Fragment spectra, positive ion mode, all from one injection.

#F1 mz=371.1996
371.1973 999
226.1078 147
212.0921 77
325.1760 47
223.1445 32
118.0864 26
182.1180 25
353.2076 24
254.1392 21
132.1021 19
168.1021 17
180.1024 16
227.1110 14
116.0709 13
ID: Fragments with one fitting formula: 132.1021 C6H14NO2+, 118.0864 C5H12NO2+, 116.0709 C5H10NO2+. RT = 4.2 min

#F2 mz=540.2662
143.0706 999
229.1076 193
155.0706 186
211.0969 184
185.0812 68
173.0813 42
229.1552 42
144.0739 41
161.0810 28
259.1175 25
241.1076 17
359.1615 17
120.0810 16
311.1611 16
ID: Fragments with one fitting formula: 155.0706 C8H11O3+, 143.0706 C7H11O3+. RT = 4.4 min

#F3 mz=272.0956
226.0901 999 C11H16NO2S+ (loss of CH2O2)
178.0866 433 C10H12NO2+ (loss of C2H6O2S)
272.0956 414 precursor
133.0320 222 C5H9O2S+
152.0709 209 C8H10NO2+
227.0937 67
166.0503 32
179.0901 27
208.0972 25
141.0183 22
155.0705 20
198.0766 19
230.1179 17
180.0849 13
ID: Likely formula C12H17NO4S ([M+H]+, ion C12H18NO4S+). Class: Carboxylic acids and derivatives. RT = 4.1 min

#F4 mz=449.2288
224.1438 999 C16H18N+
226.1595 484 C16H20N+
359.1608 438 C19H23N2O5+ (loss of C4H10O2)
369.2180 400 C22H29N2O3+ (loss of CH4O4)
187.0604 364 C8H11O5+
230.1392 291 C11H20NO4+
256.1185 287 C12H18NO5+
387.2285 281 C22H31N2O4+ (loss of CH2O3)
351.2074 220 C22H27N2O2+ (loss of CH6O5)
431.2178 140 C23H31N2O6+ (loss of H2O)
284.1135 122 C13H18NO6+
225.1471 90
212.0921 86 C10H14NO4+
212.1283 73 C11H18NO3+
ID: Likely formula C23H32N2O7 ([M+H]+, ion C23H33N2O7+). A better scan would help confirm this. RT = 4.1 min

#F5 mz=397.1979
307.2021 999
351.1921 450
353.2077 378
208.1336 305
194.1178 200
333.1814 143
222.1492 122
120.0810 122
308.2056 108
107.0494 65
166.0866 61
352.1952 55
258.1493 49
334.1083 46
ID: Neutral losses: CO2 to 353.2077, CH2O2 to 351.1921, CH2O2 + H2O to 333.1814, C8H13NO5 to 194.1178. Tentative formulas, best first: C19H29N2O7+ (score 0.72, explains 78%). Top candidate: [M+H]+ of C19H28N2O7. Under C19H29N2O7+: peaks explained: 353.2077 C18H29N2O5+, 351.1921 C18H27N2O5+, 333.1814 C18H25N2O4+, 307.2021 C17H27N2O3+, 258.1493 C16H20NO2+, 222.1492 C13H20NO2+, 208.1336 C12H18NO2+, 194.1178 C11H16NO2+, 166.0866 C9H12NO2+, 107.0494 C7H7O+. RT = 4.3 min

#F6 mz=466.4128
239.1494 999 C10H23O6+
133.0862 910
177.1126 163
151.0968 77 C6H15O4+
123.0808 66 C8H11O+
195.1228 62 C8H19O5+
240.1529 55
113.0599 52 C6H9O2+
109.0650 51 C7H9O+
134.0896 43
123.0419 42
109.1014 38
157.0863 31
131.0706 28
ID: Ion formula probably C25H56NO6+. RT = 8.0 min.
Candidates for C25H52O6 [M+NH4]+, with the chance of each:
CCCCCCCCCCCCCCCOCCOCCOCCOCCOCCO, p=0.22
CCCCCCCCCCCCCC(C)OCCOCCOCCOCCOCCO (in silico), p=0.03
something else, p=0.75

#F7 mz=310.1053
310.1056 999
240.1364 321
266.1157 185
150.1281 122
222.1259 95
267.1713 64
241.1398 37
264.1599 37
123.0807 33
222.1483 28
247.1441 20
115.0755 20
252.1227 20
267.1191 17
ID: Neutral losses: CO2 to 266.1157. Fragments with one fitting formula: 150.1281 C10H16N+, 123.0807 C8H11O+, 115.0755 C6H11O2+. RT = 4.8 min

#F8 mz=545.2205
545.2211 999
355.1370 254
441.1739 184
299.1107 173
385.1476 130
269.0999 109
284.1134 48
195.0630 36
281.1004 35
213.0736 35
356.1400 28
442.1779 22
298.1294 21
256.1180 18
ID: Unknown. RT = 4.4 min

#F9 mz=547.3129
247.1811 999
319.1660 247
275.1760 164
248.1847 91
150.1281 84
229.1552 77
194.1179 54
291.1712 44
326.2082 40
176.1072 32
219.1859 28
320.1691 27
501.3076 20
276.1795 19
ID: Fragments with one fitting formula: 150.1281 C10H16N+. Tentative formulas, best first: C28H43N4O7+ (score 0.49, explains 100%). RT = 5.7 min

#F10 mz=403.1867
200.1073 999 C13H14NO+
359.1972 601 C20H27N2O4+ (loss of CO2)
313.1916 338 C19H25N2O2+ (loss of C2H2O4)
150.1280 169 C10H16N+
360.2004 87
339.1707 77 C20H23N2O3+ (loss of CH2O2 + H2O)
201.1107 76
107.0493 70 C7H7O+
314.1949 47
198.0916 43 C13H12NO+
261.1235 33
132.1021 30
271.1080 26
165.0660 24
ID: Ion formula probably C21H27N2O6+. Another ion of the same compound would help confirm this. RT = 5.1 min

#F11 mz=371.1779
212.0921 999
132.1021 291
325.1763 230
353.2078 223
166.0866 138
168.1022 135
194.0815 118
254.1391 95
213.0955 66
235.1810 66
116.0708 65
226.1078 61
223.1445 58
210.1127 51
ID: Fragments with one fitting formula: 166.0866 C9H12NO2+, 132.1021 C6H14NO2+, 116.0708 C5H10NO2+. RT = 4.1 min

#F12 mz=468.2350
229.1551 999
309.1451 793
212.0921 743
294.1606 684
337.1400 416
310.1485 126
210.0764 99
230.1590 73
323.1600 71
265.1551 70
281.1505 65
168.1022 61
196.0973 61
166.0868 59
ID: Fragments with one fitting formula: 168.1022 C9H14NO2+, 166.0868 C9H12NO2+. RT = 4.5 min

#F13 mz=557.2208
557.2216 999 precursor
281.1001 275 C12H18NaO6+
367.1372 265 C16H24NaO8+
385.1477 185 C16H26NaO9+
299.1108 176 C12H20NaO7+
453.1740 162 C20H30NaO10+
471.1848 153
195.0631 79 C8H12NaO4+
213.0739 62 C8H14NaO5+
368.1404 33
282.1029 19
386.1517 18
454.1773 17
472.1870 17
ID: Likely CC(O)CC(=O)OC(C)CC(=O)OC(C)CC(=O)OC(C)CC(=O)OC(C)CC(=O)OC(C)CC(=O)O (C24H38O13, [M+Na]+). Class: Carboxylic acids and derivatives. RT = 5.3 min.
Candidates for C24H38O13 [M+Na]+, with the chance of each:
CC(O)CC(=O)OC(C)CC(=O)OC(C)CC(=O)OC(C)CC(=O)OC(C)CC(=O)OC(C)CC(=O)O, p=0.79
something else, p=0.21

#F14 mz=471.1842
471.1847 999 precursor
281.1002 393 C12H18NaO6+
299.1107 276 C12H20NaO7+
367.1372 237 C16H24NaO8+
385.1478 206 C16H26NaO9+ (loss of C4H6O2)
195.0632 115 C8H12NaO4+
213.0737 102 C8H14NaO5+
228.1236 55
282.1035 28
300.1139 24
386.1509 22
368.1406 22
428.2657 19
353.2083 11
ID: Likely CC(O)CC(=O)OC(C)CC(=O)OC(C)CC(=O)OC(C)CC(=O)OC(C)CC(=O)O (C20H32O11, [M+Na]+). Class: Carboxylic acids and derivatives. RT = 4.7 min.
Candidates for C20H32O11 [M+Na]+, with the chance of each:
CC(O)CC(=O)OC(C)CC(=O)OC(C)CC(=O)OC(C)CC(=O)OC(C)CC(=O)O, p=0.77
something else, p=0.23

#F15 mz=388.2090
226.1077 999 C11H16NO4+
325.1762 846 C16H25N2O5+ (loss of CH5NO2)
212.0920 277 C10H14NO4+
118.0864 250 C5H12NO2+
230.1390 241 C11H20NO4+
371.1815 213 C17H27N2O7+ (loss of NH3)
212.1284 194 C11H18NO3+
132.1021 167 C6H14NO2+
196.0971 162 C10H14NO3+
182.1177 132 C10H16NO2+
307.1655 126 C16H23N2O4+ (loss of CH7NO3)
326.1796 97
327.1916 90 C16H27N2O5+ (loss of CH3NO2)
353.1714 85 C17H25N2O6+ (loss of H2O + NH3)
ID: Likely formula C17H26N2O7 ([M+NH4]+, ion C17H30N3O7+). Class: Carboxylic acids and derivatives. RT = 4.2 min

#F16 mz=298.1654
266.1392 999 C14H20NO4+ (loss of CH4O)
210.0764 244 C10H12NO4+ (loss of C5H12O)
150.1281 112 C10H16N+
267.1426 99
252.1235 70 C13H18NO4+ (loss of C2H6O)
238.1441 55 C13H20NO3+ (loss of C2H4O2)
164.0709 27
151.1313 24
166.0865 22
116.0708 19
254.1391 16
211.0798 14
208.1337 14
298.1655 11 precursor
ID: Ion formula probably C15H24NO5+. RT = 4.6 min.
Candidates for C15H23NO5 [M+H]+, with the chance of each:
CCC(=NCCO)C1=C(O)C(C(=O)OC)C(C)(C)CC1=O, p=0.34
something else, p=0.66

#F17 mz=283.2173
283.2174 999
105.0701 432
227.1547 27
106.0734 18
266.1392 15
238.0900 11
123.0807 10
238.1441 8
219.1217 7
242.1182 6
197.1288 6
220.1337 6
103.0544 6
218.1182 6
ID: Tentative formulas, best first: C19H27N2+ (score 0.59, explains 47%). Top candidate: [M+H]+ of C19H26N2. Under C19H27N2+: fragment formulas: 227.1547 C15H19N2+, 105.0701 C8H9+. RT = 4.7 min

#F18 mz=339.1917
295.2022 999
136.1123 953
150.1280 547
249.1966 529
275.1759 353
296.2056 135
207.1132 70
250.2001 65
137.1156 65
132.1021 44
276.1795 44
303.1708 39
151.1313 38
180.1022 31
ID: Neutral losses: CO2 to 295.2022, CH2O2 + H2O to 275.1759, C8H13NO5 to 136.1123. Tentative formulas, best first: C17H27N2O5+ (score 0.82, explains 80%). Under C17H27N2O5+: peaks explained: 295.2022 C16H27N2O3+, 275.1759 C16H23N2O2+, 249.1966 C15H25N2O+, 207.1132 C11H15N2O2+, 150.1280 C10H16N+, 136.1123 C9H14N+, 132.1021 C6H14NO2+. RT = 5.3 min

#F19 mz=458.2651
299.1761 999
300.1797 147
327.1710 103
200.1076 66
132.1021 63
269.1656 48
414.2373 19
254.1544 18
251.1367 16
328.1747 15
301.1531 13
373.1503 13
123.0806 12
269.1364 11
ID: Tentative formulas, best first: C25H36N3O5+ (score 0.69, explains 82%). Top candidate: [M+H]+ of C25H35N3O5. Under C25H36N3O5+: fragment formulas: 327.1710 C19H23N2O3+, 299.1761 C18H23N2O2+, 269.1656 C17H21N2O+, 200.1076 C13H14NO+, 132.1021 C6H14NO2+. RT = 5.5 min

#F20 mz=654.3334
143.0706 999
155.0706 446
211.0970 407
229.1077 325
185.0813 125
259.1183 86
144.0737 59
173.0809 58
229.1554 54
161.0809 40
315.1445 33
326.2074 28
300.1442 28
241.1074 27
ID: Fragments with one fitting formula: 155.0706 C8H11O3+, 143.0706 C7H11O3+. RT = 4.9 min

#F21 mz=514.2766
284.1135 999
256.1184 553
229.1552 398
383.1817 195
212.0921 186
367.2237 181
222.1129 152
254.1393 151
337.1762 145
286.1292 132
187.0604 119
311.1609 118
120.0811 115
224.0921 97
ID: Tentative formulas, best first: C25H44N3O4S2+ (score 0.52, explains 100%). Top candidate: [M+H]+ of C25H43N3O4S2. Under C25H44N3O4S2+: fragment formulas: 383.1817 C19H31N2O2S2+, 367.2237 C20H35N2S2+, 337.1762 C18H29N2S2+, 311.1609 C16H27N2S2+, 286.1292 C14H24NOS2+, 284.1135 C14H22NOS2+, 256.1184 C13H22NS2+, 254.1393 C13H20NO4+, 229.1552 C11H21N2O3+, 224.0921 C11H14NO4+, 222.1129 C12H16NO3+, 212.0921 C10H14NO4+, 187.0604 C9H15S2+. RT = 4.0 min

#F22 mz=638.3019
155.0706 999 C8H11O3+
259.1181 235 C12H19O6+
173.0813 167 C8H13O4+
241.1075 97 C12H17O5+
345.1552 94 C16H25O8+
191.0916 58 C8H15O5+
277.1285 55 C12H21O7+
156.0739 41
105.0548 24
363.1666 21
431.1922 17
260.1221 15
123.0807 14
327.1445 12
ID: Likely CC(O)CC(=O)OC(C)CC(=O)OC(C)CC(=O)OC(C)CC(=O)OC(C)CC(=O)OC(C)CC(=O)OC(C)CC(=O)O (C28H44O15, [M+NH4]+). Class: Carboxylic acids and derivatives. RT = 5.8 min.
Candidates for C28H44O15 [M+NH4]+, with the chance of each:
CC(O)CC(=O)OC(C)CC(=O)OC(C)CC(=O)OC(C)CC(=O)OC(C)CC(=O)OC(C)CC(=O)OC(C)CC(=O)O, p=0.74
something else, p=0.26

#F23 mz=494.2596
155.0706 999 C8H11O3+
401.2079 555
259.1181 482 C12H19O6+
307.2025 410
402.2115 380 C19H32NO8+ (loss of C3H8O3)
291.1708 360
381.2005 336
231.1233 328 C11H19O5+
335.1609 298
173.0813 277 C8H13O4+
184.0758 275 C12H10NO+
359.1606 270
208.1335 257 C12H18NO2+
116.0710 216
ID: Ion formula probably C22H40NO11+. RT = 4.7 min

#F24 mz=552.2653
155.0706 999 C8H11O3+
259.1182 281 C12H19O6+
173.0812 232 C8H13O4+
277.1288 107 C12H21O7+
241.1075 104 C12H17O5+
191.0917 98 C8H15O5+
345.1552 75 C16H25O8+
156.0740 45
105.0549 34
363.1651 32
260.1218 21
123.0807 12
174.0847 10
278.1321 10
ID: Likely CC(O)CC(=O)OC(C)CC(=O)OC(C)CC(=O)OC(C)CC(=O)OC(C)CC(=O)OC(C)CC(=O)O (C24H38O13, [M+NH4]+). Class: Carboxylic acids and derivatives. RT = 5.3 min.
Candidates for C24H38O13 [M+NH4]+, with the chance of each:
CC(O)CC(=O)OC(C)CC(=O)OC(C)CC(=O)OC(C)CC(=O)OC(C)CC(=O)OC(C)CC(=O)O, p=0.75
something else, p=0.25

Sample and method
Species: Bacillus sp. YR335
Instrument: Q Exactive
Study design: Bacterial isolates from Populus trees were each grown in R2A medium, and their culture supernatants were profiled by LC-MS/MS. The study surveys the metabolite output of 153 isolates, with culture medium blanks as controls.
Material: culture supernatant
Strain: Bacillus sp. YR335
Medium: R2A
Extract: methanol-water (1:1)
Method: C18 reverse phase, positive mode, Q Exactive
Dataset: Populus trees 153 microbial isolates
Keywords: Populus tree, Plant-microbiome
